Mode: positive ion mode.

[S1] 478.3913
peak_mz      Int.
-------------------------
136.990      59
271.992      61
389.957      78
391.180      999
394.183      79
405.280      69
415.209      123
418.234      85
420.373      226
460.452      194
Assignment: Ion formula probably C29H52NO4+. This scan alone may not settle the call. Some main peaks are unassigned, so the spectrum may be mixed. Elutes at 11.9 min.

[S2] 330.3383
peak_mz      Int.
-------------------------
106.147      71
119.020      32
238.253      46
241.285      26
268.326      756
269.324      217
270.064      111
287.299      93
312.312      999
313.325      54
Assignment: Ion formula probably C20H44NO2+. This scan alone may not settle the call. Some main peaks are unassigned, so the spectrum may be mixed. Elutes at 11.9 min.

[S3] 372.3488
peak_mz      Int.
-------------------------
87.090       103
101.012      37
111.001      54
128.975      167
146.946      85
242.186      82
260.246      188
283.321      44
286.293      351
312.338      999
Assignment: Ion formula probably C22H46NO3+. Elutes at 11.9 min.

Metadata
Species: Homo sapiens
Mass spectrometer: LTQ Orbitrap Velos
Material: cells
Time: 48 h
Treatment: viral protein NSP7 plasmid
Strain: HEK293T
Title: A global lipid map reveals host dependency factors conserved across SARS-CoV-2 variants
